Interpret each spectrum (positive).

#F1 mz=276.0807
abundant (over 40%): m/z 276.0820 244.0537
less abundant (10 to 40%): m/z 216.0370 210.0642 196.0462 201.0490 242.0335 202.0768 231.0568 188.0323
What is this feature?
Losses from the precursor: CH4O to 244.0537, CH3NO to 231.0568, C2H5NO2 to 201.0490. [M+H]+ of C13H13N3O2S; best candidate, uncertain: Collismycin A, COc1cc(-c2ccccn2)nc(C=NO)c1SC. RT = 16.8 min.
Chance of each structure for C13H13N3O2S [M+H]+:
60% Collismycin A, COc1cc(-c2ccccn2)nc(C=NO)c1SC
40% none of these

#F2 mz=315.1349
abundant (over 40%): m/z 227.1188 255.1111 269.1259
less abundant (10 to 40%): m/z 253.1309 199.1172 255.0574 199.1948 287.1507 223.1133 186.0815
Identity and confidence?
Losses from the precursor: C2H4O2 to 255.1111. Ion C17H19N2O4+, likely [M+H]+ of C17H18N2O4; structure open. RT = 16.9 min

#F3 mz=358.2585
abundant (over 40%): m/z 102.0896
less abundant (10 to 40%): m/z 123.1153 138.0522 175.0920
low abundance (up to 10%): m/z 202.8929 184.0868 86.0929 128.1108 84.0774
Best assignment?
Best ion formula, uncertain: C19H36NO5+. RT = 16.9 min.
Chance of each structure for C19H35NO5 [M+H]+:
12% CCCCOC(=O)CCC(=O)OC1CC(C)(C)N(CCO)C(C)(C)C1 (in silico)
88% none of these

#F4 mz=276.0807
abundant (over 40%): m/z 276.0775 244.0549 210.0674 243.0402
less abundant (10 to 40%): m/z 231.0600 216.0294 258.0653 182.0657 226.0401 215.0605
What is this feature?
Losses from the precursor: CH4O to 244.0549, CH3NO to 231.0600. Best ion formula, uncertain: C13H14N3O2S+. This scan alone may not settle the call. RT = 17.0 min

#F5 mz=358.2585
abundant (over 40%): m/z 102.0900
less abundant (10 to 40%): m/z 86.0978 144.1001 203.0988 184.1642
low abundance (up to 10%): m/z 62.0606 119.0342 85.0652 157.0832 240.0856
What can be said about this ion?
Ion C19H36NO5+, likely [M+H]+ of C19H35NO5; structure open. This scan alone may not settle the call. RT = 17.1 min

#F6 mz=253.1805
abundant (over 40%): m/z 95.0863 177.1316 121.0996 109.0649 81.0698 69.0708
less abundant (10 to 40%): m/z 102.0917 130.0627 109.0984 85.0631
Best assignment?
Ion C15H25O3+, likely [M+H]+ of C15H24O3; structure open. RT = 17.1 min

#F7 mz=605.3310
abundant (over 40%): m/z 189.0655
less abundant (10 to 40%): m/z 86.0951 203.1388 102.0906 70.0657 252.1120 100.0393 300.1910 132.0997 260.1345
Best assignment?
By mass alone: 86.0951 C5H12N+, 70.0657 C4H8N+. Formula: undetermined. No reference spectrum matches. RT = 17.2 min

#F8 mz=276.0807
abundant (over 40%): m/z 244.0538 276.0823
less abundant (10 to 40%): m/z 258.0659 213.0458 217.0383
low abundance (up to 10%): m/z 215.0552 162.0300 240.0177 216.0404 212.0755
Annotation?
Losses from the precursor: CH4O to 244.0538. [M+H]+ of C13H13N3O2S, probably Collismycin A, COc1cc(-c2ccccn2)nc(C=NO)c1SC. RT = 17.3 min.
Chance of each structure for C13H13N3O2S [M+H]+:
77% Collismycin A, COc1cc(-c2ccccn2)nc(C=NO)c1SC
23% none of these

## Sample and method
Source: Nocardia sp.
MS platform: 6530A Q-TOF LC/MS
Run details: latitude and longitude as deposited: 26.59 N, 102.03 W; strain: CC227C
Data set: Mexican Actinobacterial Isolates
MassIVE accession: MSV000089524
